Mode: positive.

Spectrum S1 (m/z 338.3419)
79.0553=5.70[C6H7+]  81.0704=25.29[C6H9+]  83.0500=3.96[C5H7O+]  83.0861=51.95[C6H11+]  85.1023=13.13[C6H13+]  86.0614=6.69  93.0715=14.98  95.0860=37.16[C7H11+]  97.0660=6.81[C6H9O+]  97.1015=43.92[C7H13+]  100.0772=16.59  107.0869=14.69  109.1027=25.00  111.0814=7.46[C7H11O+]  111.1172=24.95[C8H15+]  114.0929=21.40  121.1025=18.23  123.1186=14.90  125.0973=6.91[C8H13O+]  125.1340=14.14  128.1087=5.48  135.1171=27.59[C10H15+]  136.1214=3.88  137.1334=3.95[C10H17+]  139.1129=5.75[C9H15O+]  142.1242=5.53  149.1345=13.98  151.1497=5.53  163.1502=5.85  164.1531=3.95  177.1665=4.69  298.3107=23.47[C19H40NO+ (C3H4 lost)]  303.3046=22.25[C22H39+ (H2O + NH3 lost)]  321.3150=30.76[C22H41O+ (NH3 lost)]  322.3201=8.98  338.3409=100.00[precursor]
C22H44NO+; most likely C22H43NO as [M+H]+. No structure assigned. Class: Fatty Acyls. Confidence 0.96. RT = 372 s

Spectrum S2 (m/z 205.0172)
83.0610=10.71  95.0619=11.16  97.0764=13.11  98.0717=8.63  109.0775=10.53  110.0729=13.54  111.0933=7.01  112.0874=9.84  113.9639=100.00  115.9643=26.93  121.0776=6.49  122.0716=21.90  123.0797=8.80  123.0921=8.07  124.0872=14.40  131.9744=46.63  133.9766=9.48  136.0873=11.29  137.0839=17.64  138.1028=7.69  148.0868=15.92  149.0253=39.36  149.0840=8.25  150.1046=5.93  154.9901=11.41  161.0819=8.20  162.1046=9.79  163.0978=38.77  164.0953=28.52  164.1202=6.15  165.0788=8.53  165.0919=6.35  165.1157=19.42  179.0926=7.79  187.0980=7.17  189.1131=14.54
Probably not a sample metabolite as such: iron adduct ion, FeC7H9N4+. This scan alone may not settle the call. Confidence 0.75. RT = 373 s

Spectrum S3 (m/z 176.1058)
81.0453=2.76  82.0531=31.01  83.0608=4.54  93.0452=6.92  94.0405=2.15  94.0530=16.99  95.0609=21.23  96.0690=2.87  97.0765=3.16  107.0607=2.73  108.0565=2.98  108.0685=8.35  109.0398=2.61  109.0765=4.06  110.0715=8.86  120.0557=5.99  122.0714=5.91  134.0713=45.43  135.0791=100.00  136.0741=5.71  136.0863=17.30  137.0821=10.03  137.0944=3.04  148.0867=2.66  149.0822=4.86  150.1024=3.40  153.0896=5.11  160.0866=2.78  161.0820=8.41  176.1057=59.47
Low-mass fragments fit 134.0713 C7H8N3+, 122.0714 C6H8N3+, 120.0557 C6H6N3+, 110.0715 C5H8N3+. RT = 376 s

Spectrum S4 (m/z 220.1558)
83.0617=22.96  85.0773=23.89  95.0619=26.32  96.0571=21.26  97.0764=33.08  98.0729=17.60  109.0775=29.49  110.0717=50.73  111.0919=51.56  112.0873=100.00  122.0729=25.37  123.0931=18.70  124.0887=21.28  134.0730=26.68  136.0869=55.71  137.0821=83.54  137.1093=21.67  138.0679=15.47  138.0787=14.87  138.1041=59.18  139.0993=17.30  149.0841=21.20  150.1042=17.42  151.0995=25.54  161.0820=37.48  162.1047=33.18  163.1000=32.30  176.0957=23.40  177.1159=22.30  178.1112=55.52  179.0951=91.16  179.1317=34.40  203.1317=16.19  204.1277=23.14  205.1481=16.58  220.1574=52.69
Composition C11H18N5+; not identified further. This ion alone may not settle the call. RT = 383 s

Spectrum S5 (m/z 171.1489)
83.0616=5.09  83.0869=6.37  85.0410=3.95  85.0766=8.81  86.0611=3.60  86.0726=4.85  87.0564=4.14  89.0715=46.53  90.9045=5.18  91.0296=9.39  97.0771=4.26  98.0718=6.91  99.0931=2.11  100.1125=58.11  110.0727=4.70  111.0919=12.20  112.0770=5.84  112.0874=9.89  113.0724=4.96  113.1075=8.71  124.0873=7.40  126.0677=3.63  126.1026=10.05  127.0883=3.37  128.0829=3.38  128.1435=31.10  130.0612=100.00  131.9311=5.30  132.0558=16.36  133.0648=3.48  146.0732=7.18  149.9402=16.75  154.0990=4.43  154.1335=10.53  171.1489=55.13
Tentative composition C9H19N2O+. RT = 371 s

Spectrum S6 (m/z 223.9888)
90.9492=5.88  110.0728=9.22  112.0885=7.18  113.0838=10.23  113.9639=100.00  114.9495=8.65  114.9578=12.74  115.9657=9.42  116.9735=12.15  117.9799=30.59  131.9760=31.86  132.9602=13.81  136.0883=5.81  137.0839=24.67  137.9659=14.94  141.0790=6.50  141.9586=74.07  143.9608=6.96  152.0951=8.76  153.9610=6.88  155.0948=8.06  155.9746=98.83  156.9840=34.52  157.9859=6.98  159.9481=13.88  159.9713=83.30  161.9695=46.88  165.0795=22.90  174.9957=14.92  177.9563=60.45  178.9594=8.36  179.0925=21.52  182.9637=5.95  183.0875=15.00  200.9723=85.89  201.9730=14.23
Reads as inorganic or metal-containing ion. Confidence 0.80. RT = 370 s

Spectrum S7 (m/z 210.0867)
83.0619=3.42  85.0772=2.92  86.0615=5.51  95.0619=3.73  95.0870=2.93  97.0775=5.42  98.0727=3.00  99.0455=3.67  105.0349=2.73  109.0775=4.12  109.1022=2.40  110.0716=8.97[C5H8N3+]  111.0566=3.08  111.0919=5.69[C6H11N2+ (C3HNO3 lost)]  112.0873=5.43[C5H10N3+ (C4H2O3 lost)]  122.0713=5.84[C6H8N3+ (C3H4O3 lost)]  123.0930=2.32  124.0871=10.37[C6H10N3+ (C3H2O3 lost)]  125.0727=2.71  126.0677=2.76  126.1040=3.29  136.0885=2.88  138.1044=3.11  139.0995=3.16  140.0828=2.08  149.0618=4.79  150.0661=30.13[C7H8N3O+ (C2H4O2 lost)]  150.1043=3.45  151.0995=2.98  152.0836=2.88  163.1002=4.19  165.1159=5.14  168.0766=100.00[C7H10N3O2+ (C2H2O lost)]  169.0809=8.89  170.0586=2.67  210.0894=2.93[precursor]
Tentative composition C9H12N3O3+. Confidence 0.85. RT = 375 s

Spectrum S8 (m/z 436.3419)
85.0770=2.71  89.0608=2.02  95.0866=3.27  123.1180=3.15  133.0870=3.01  149.0232=100.00[C8H5O3+]  150.0286=9.72  167.0334=16.20[C8H7O4+]  311.2979=3.54  312.2979=14.48
Tentative composition C26H46NO4+. This ion alone may not settle the call. Confidence 0.56. RT = 364 s

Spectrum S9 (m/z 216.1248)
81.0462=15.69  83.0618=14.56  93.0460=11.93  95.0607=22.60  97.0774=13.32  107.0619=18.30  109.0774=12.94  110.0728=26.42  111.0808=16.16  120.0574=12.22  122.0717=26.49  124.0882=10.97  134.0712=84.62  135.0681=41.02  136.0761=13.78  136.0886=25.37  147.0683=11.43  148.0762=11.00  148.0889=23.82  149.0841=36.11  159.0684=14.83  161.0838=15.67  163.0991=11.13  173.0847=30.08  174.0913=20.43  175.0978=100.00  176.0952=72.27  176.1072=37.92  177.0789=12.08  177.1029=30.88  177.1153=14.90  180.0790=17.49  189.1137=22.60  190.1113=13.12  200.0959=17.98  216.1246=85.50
Tentative composition C11H14N5+. This spectrum alone may not be enough to confirm it. RT = 382 s

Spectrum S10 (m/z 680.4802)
327.0774=10.63  383.1400=30.27  384.1440=7.70  439.2030=59.52[C26H32O4P+]  440.2063=18.37  495.2652=100.00[C30H40O4P+]  496.2686=38.01  497.2726=4.25  551.3278=48.32[C34H48O4P+]  552.3318=21.29  553.3441=3.18  607.3907=46.29[C38H56O4P+ (C4H11N lost)]  608.3932=19.85  609.4060=3.07  663.4522=31.03  664.4563=18.60  665.4742=3.34
Likely Tris(2,4-di-tert-butylphenyl)phosphate, CC(C)(C)c1ccc(OP(=O)(Oc2ccc(C(C)(C)C)cc2C(C)(C)C)Oc2ccc(C(C)(C)C)cc2C(C)(C)C)c(C(C)(C)C)c1 (C42H63O4P, [M+NH4]+). Confidence 0.86. RT = 364 s.
Ranked candidates for C42H63O4P [M+NH4]+: Tris(2,4-di-tert-butylphenyl)phosphate, CC(C)(C)c1ccc(OP(=O)(Oc2ccc(C(C)(C)C)cc2C(C)(C)C)Oc2ccc(C(C)(C)C)cc2C(C)(C)C)c(C(C)(C)C)c1: 86%; something else: 14%

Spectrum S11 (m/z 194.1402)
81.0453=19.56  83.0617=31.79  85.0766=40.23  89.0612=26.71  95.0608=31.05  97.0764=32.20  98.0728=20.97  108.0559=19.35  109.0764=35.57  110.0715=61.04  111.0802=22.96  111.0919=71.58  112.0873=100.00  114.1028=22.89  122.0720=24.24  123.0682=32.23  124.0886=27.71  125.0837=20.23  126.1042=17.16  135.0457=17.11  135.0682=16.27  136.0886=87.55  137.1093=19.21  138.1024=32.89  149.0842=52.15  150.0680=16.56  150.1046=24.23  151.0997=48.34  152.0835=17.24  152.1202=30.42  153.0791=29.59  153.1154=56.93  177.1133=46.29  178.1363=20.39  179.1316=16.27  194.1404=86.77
Composition C9H16N5+; not identified further. Much of the strong signal is not assigned to this ion. RT = 372 s

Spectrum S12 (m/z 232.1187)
83.0610=48.49[C4H7N2+]  95.0619=15.11  97.0774=15.53  98.0724=10.96[C4H8N3+]  107.0618=21.66  108.0571=11.13[C7H8O+•]  109.0775=16.98  110.0715=25.12[C5H8N3+]  111.0803=4.83  111.0929=10.88[C6H11N2+]  112.0873=20.98[C5H10N3+]  121.0776=10.11  122.0716=25.73[C6H8N3+]  123.0932=6.70  124.0872=27.34[C6H10N3+]  125.0832=8.97[C5H9N4+]  134.0725=6.01[C7H8N3+ (C4H6N2O lost)]  136.0888=18.75  137.0837=12.25[C8H11NO+•]  148.0887=42.16  149.0721=9.48[C8H9N2O+ (C3H5N3 lost)]  149.0838=19.90[C9H11NO+•]  150.0682=100.00  150.1047=19.21  151.0720=5.97  151.0997=24.23[C9H13NO+•]  163.1000=16.08  165.1145=5.05[C8H13N4+ (C3HNO lost)]  173.0841=9.89  175.1001=18.05  188.0938=7.70[C9H10N5+ (C2H4O lost)]  189.1160=13.13  190.1089=34.81[C9H12N5+ (C2H2O lost)]  191.1318=14.39  192.1268=14.34  216.1268=11.11
Tentative composition C11H14N5O+. This spectrum alone may not be enough to confirm it. Confidence 0.55. RT = 381 s

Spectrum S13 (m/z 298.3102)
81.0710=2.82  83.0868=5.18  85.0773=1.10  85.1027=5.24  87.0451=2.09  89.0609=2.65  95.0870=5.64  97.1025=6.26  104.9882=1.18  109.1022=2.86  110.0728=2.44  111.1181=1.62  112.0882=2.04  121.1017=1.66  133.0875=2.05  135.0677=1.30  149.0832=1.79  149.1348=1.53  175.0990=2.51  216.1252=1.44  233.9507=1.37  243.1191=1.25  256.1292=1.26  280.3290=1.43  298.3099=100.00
Tentative composition C19H40NO+. RT = 368 s

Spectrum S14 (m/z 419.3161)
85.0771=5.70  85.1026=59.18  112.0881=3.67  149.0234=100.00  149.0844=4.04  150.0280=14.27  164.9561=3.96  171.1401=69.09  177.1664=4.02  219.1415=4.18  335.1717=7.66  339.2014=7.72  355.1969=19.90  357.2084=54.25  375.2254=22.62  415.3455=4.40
Tentatively Diisononyl phthalate, CC(C)CCCCCCOC(=O)c1ccccc1C(=O)OCCCCCCC(C)C or a related isomer (C26H42O4, [M+H]+). Much of the strong signal is not assigned to this ion. RT = 374 s

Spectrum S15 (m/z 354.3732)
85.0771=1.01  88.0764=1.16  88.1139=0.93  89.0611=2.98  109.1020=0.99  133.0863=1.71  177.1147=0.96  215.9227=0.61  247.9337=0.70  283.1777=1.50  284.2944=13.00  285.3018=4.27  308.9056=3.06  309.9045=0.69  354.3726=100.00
Likely amylamine-C18:0, CCCCCCCCCCCCCCCCCC(=O)NCCCCC or a close isomer (C23H47NO, [M+H]+). RT = 382 s

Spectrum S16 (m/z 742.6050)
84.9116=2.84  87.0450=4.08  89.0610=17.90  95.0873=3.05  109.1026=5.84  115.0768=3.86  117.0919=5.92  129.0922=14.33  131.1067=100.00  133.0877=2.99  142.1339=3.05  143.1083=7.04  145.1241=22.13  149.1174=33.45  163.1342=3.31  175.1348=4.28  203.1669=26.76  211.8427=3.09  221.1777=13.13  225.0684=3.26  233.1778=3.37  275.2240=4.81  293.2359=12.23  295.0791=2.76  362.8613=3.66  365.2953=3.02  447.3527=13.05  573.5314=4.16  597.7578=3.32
Low-mass fragments fit 149.1174 C7H17O3+, 131.1067 C7H15O2+, 117.0919 C6H13O2+. RT = 365 s

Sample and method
Sample origin: Homo sapiens
MS platform: Q Exactive
Study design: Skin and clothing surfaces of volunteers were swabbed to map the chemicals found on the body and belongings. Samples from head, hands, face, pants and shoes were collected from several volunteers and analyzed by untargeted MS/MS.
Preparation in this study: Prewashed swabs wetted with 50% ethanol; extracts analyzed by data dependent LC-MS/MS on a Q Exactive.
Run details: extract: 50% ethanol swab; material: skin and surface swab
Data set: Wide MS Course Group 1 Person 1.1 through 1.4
